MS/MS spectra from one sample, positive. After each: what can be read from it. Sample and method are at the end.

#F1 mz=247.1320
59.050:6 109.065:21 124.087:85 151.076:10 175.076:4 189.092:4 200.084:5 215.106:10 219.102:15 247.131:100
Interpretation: Mass differences fit CH4O to 215.106. By mass alone: 151.076 C9H11O2+, 124.087 C6H10N3+, 109.065 C7H9O+. No formula scored well. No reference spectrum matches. Retention 5.2 min.

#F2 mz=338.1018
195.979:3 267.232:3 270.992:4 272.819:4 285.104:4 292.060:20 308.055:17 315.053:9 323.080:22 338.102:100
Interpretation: Mass differences fit C2H6O to 292.060. Tentative formulas, best first: C19H16NO5+ (48% of fragment height). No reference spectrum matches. Retention 2.4 min.

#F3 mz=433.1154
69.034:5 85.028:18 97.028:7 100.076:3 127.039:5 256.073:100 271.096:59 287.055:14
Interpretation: By mass alone: 127.039 C6H7O3+, 97.028 C5H5O2+, 85.028 C4H5O2+. No formula scored well. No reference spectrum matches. Retention 2.7 min.

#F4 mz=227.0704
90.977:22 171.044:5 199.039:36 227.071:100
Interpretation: Ion C14H11O3+, likely [M+H]+ of C14H10O3; structure open. (p = 0.75). Retention 4.5 min.
Peak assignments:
  171.044 = C11H7O2+ loss of C3H4O
  199.039 = C12H7O3+ loss of C2H4
  227.071 = precursor

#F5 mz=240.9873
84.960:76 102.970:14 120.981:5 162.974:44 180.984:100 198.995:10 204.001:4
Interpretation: Likely inorganic or metal-containing ion. This scan alone may not settle the call. (p = 0.78). Retention 2.5 min.

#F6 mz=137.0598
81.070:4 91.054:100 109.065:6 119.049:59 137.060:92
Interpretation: Tentatively Phenylacetic acid, O=C(O)Cc1ccccc1 (C8H8O2, [M+H]+). (p = 0.69). Retention 3.6 min.
Structure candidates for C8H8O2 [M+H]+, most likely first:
  69% Phenylacetic acid, O=C(O)Cc1ccccc1
  5% 2'-Hydroxyacetophenone, CC(=O)c1ccccc1O
  4% 3,4-Dihydroxystyrene, C=Cc1ccc(O)c(O)c1
  22% something else
Peak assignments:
  91.054 = C7H7+ loss of CH2O2
  109.065 = C7H9O+ loss of CO
  119.049 = C8H7O+ loss of H2O
  137.060 = precursor

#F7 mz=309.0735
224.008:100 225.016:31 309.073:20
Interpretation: Ion C16H14NaO5+, likely [M+Na]+ of C16H14O5; structure open. (p = 0.89). Retention 4.4 min.
Structure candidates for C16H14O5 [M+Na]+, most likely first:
  39% Heraclenin, CC1(C)OC1COc1c2occc2cc2ccc(=O)oc12
  12% HY-N3480, C=C(C)C(O)COc1c2occc2cc2ccc(=O)oc12
  49% something else
Peak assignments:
  225.016 = C11H6NaO4+ loss of C5H8O
  309.073 = precursor

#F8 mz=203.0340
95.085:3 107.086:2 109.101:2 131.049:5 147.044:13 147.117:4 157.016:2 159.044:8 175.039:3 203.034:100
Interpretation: Ion formula probably C11H7O4+. May be an in-source fragment. (p = 0.70). Retention 5.3 min.
Peak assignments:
  131.049 = C9H7O+ loss of C2O3
  147.044 = C9H7O2+ loss of C2O2
  159.044 = C10H7O2+ loss of CO2
  175.039 = C10H7O3+ loss of CO
  203.034 = precursor

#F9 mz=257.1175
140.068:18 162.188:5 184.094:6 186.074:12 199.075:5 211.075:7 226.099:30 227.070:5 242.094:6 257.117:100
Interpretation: Ion C16H17O3+, likely [M+H]+ of C16H16O3; structure open. Retention 5.1 min.

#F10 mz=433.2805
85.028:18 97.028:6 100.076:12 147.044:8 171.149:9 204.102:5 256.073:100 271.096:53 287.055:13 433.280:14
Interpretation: By mass alone: 171.149 C9H19N2O+, 100.076 C5H10NO+, 97.028 C5H5O2+, 85.028 C4H5O2+. Tentative formulas, best first: C23H37N4O4+ (64% of fragment height). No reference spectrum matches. Retention 2.6 min.

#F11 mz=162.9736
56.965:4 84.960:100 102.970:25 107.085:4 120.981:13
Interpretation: Likely inorganic or metal-containing ion. (p = 0.80). Retention 3.0 min.

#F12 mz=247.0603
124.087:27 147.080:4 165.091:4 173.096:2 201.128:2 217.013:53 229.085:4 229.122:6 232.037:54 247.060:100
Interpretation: [M+H]+ of C13H10O5, probably Isopimpinellin, COc1c2ccoc2c(OC)c2oc(=O)ccc12. (p = 0.71). Retention 5.5 min.
Structure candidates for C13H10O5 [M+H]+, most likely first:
  71% Isopimpinellin, COc1c2ccoc2c(OC)c2oc(=O)ccc12
  4% 3,4-dimethoxyfuro[3,2-g]chromen-7-one, COc1coc2cc3oc(=O)ccc3c(OC)c12
  25% something else
Peak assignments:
  147.080 = C10H11O+ loss of C3O4
  232.037 = C12H8O5+•
  247.060 = precursor

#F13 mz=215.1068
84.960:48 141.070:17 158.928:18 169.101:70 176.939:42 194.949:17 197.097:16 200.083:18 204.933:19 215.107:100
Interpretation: Ion formula C14H15O2+; adduct and structure open. Retention 5.1 min.

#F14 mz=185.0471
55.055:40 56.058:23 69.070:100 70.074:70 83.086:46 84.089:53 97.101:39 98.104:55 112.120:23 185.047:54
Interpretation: By mass alone: 69.070 C5H9+. No formula scored well. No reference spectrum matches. Retention 5.5 min.

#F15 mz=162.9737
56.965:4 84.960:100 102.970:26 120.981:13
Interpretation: Likely inorganic or metal-containing ion. (p = 0.80). Retention 4.1 min.

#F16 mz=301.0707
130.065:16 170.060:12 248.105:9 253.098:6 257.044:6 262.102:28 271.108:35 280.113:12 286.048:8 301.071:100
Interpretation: Ion formula C16H13O6+; adduct and structure open. This scan alone may not settle the call. Some main peaks are unassigned, so the spectrum may be mixed. Retention 3.3 min.

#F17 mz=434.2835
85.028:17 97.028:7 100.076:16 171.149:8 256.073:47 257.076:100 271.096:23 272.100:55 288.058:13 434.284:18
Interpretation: By mass alone: 171.149 C9H19N2O+, 100.076 C5H10NO+, 97.028 C5H5O2+, 85.028 C4H5O2+. No formula scored well. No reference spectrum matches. Retention 2.6 min.

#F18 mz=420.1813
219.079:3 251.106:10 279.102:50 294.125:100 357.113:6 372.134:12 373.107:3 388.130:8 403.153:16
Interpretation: Tentative formulas, best first: C17H30N3O7S+ (85% of fragment height). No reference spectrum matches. Retention 3.8 min.

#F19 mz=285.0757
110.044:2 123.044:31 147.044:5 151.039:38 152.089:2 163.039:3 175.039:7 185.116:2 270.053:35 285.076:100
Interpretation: Tentatively inermin, Oc1ccc2c(c1)OCC1c3cc4c(cc3OC21)OCO4 (C16H12O5, [M+H]+). Likely class: Isoflavonoids. (p = 0.59). Retention 2.8 min.
Structure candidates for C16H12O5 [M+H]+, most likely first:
  59% inermin, Oc1ccc2c(c1)OCC1c3cc4c(cc3OC21)OCO4
  9% 9-methoxy-6H-[1]benzofuro[3,2-c]chromene-3,8-diol, COc1cc2oc3c(c2cc1O)COc1cc(O)ccc1-3
  7% Oc1ccc2c(c1)OCC1c3ccc4c(c3OC21)OCO4
  5% Oc1ccc2c(c1)C1Oc3cc4c(cc3C1CO2)OCO4
  3% Oc1ccc2c(c1)OC1c3cc4c(cc3OCC21)OCO4
  17% something else
Peak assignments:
  123.044 = C7H7O2+
  147.044 = C9H7O2+
  151.039 = C8H7O3+
  163.039 = C9H7O3+
  175.039 = C10H7O3+
  270.053 = C15H10O5+•
  285.076 = precursor

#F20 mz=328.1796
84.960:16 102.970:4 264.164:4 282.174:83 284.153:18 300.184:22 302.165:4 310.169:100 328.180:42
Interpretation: Mass differences fit H2O to 310.169, CO to 300.184, CH2O2 to 282.174. No formula scored well. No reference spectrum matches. Retention 5.5 min.

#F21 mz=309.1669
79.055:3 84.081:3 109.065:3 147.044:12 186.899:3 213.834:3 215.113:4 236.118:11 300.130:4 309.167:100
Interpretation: By mass alone: 109.065 C7H9O+, 84.081 C5H10N+, 79.055 C6H7+. No formula scored well. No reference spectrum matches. Retention 2.8 min.

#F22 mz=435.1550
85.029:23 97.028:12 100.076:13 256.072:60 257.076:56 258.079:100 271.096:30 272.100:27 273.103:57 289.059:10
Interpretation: Mass differences fit C6H10O5 to 273.103. By mass alone: 100.076 C5H10NO+, 97.028 C5H5O2+, 85.029 C4H5O2+. No formula scored well. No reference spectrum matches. Retention 2.6 min.

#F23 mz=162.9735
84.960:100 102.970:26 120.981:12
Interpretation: Likely inorganic or metal-containing ion. (p = 0.80). Retention 2.5 min.

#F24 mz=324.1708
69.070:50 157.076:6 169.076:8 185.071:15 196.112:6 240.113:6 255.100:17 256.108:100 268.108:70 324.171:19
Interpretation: [M+H]+ of C19H21N3O2; probably neoechinulin A, C=CC(C)(C)c1[nH]c2ccccc2c1C=C1NC(=O)C(C)NC1=O or a near isomer. (p = 0.74). Retention 4.9 min.
Structure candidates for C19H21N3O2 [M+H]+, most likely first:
  46% neoechinulin A, C=CC(C)(C)c1[nH]c2ccccc2c1C=C1NC(=O)C(C)NC1=O
  54% something else
Peak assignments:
  69.070 = C5H9+
  157.076 = C10H9N2+
  169.076 = C11H9N2+
  185.071 = C11H9N2O+
  196.112 = C14H14N+
  240.113 = C14H14N3O+ loss of C5H8O
  255.100 = C14H13N3O2+•
  256.108 = C14H14N3O2+ loss of C5H8
  268.108 = C15H14N3O2+ loss of C4H8
  324.171 = precursor

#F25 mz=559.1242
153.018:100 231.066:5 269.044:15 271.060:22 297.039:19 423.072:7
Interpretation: [M+H]+ of C30H22O11; probably Garcinia biflavonoid 1, O=C1c2c(O)cc(O)c(C3C(=O)c4c(O)cc(O)cc4OC3c3ccc(O)cc3)c2OC(c2ccc(O)cc2)C1O or a near isomer. (p = 0.73). Retention 4.7 min.
Structure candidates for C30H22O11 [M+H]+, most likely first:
  13% Garcinia biflavonoid 1, O=C1c2c(O)cc(O)c(C3C(=O)c4c(O)cc(O)cc4OC3c3ccc(O)cc3)c2OC(c2ccc(O)cc2)C1O
  13% O=C1CC(c2ccc(O)c(O)c2)Oc2c1c(O)cc(O)c2C1C(=O)c2c(O)cc(O)cc2OC1c1ccc(O)cc1
  4% O=C1c2c(O)cc(O)cc2OC(c2ccc(O)cc2)C1c1c(O)cc2c(c1O)C(=O)C(O)(Cc1ccc(O)cc1)O2
  3% O=C(C(O)=Cc1ccc(O)cc1)c1c(O)cc(O)c(C2C(=O)c3c(O)cc(O)cc3OC2c2ccc(O)cc2)c1O
  67% something else
Peak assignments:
  153.018 = C7H5O4+
  231.066 = C13H11O4+
  269.044 = C15H9O5+
  271.060 = C15H11O5+
  297.039 = C16H9O6+
  423.072 = C22H15O9+

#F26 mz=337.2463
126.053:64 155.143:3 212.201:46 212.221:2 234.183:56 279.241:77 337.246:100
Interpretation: [M+Na]+ of C17H34N2O3, probably 2-[3-(decanoylamino)propyl-dimethylazaniumyl]acetate, CCCCCCCCCC(=O)NCCC[N+](C)(C)CC(=O)[O-]. (p = 0.72). Retention 5.0 min.
Structure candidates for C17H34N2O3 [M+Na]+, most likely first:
  72% 2-[3-(decanoylamino)propyl-dimethylazaniumyl]acetate, CCCCCCCCCC(=O)NCCC[N+](C)(C)CC(=O)[O-]
  28% something else
Peak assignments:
  126.053 = C4H9NNaO2+
  212.201 = C13H26NO+
  234.183 = C13H25NNaO+
  279.241 = C15H32N2NaO+ loss of C2H2O2
  337.246 = precursor

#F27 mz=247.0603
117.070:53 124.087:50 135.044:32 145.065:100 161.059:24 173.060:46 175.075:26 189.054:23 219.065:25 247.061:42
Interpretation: Ion C13H11O5+, likely [M+H]+ of C13H10O5; structure open. (p = 0.78). Retention 3.4 min.
Structure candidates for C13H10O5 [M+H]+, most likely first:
  21% O=C1OCC2C(=O)c3cc4c(cc3CC12)OCO4
  4% O=C1OCCC12Cc1cc3c(cc1C2=O)OCO3
  75% something else
Peak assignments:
  117.070 = C9H9+
  135.044 = C8H7O2+
  145.065 = C10H9O+
  161.059 = C10H9O2+ loss of C3H2O3
  173.060 = C11H9O2+ loss of C2H2O3
  175.075 = C11H11O2+ loss of C2O3
  189.054 = C11H9O3+ loss of C2H2O2
  219.065 = C12H11O4+ loss of CO
  247.061 = precursor

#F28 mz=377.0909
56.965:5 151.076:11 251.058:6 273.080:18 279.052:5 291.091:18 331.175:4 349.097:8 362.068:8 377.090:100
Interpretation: Mass differences fit CO to 349.097, C3H2O3 to 291.091. By mass alone: 151.076 C9H11O2+. No formula scored well. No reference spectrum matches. Retention 5.1 min.

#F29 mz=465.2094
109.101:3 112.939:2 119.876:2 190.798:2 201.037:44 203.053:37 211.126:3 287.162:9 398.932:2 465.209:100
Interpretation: Ion formula probably C22H34NaO9+. (p = 0.79). Retention 3.2 min.
Structure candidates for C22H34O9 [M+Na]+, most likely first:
  22% CC1CCCC=CC2CC(OC3OC(CO)C(O)C(O)C3O)CC2C(O)C=CC(=O)O1
  12% CC(=O)C=C(C)C=CC1(O)C2(C)COC1(C)CC(OC1OC(CO)C(O)C(O)C1O)C2
  66% something else
Peak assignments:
  109.101 = C8H13+
  201.037 = C6H10NaO6+
  203.053 = C6H12NaO6+
  287.162 = C16H24NaO3+
  465.209 = precursor

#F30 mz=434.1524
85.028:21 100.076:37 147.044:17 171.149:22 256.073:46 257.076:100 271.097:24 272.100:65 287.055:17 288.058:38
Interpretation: Ion formula C22H25O9+; adduct and structure open. What was isolated is the M+1 isotope of that ion. Retention 2.5 min.

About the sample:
Acquired on: Q Exactive
Preparation in this study: Natural product library plates analysed by LC-MS/MS, Q Exactive, positive ionisation mode.
Method: Q Exactive, positive mode
Material: natural product library plate
Project: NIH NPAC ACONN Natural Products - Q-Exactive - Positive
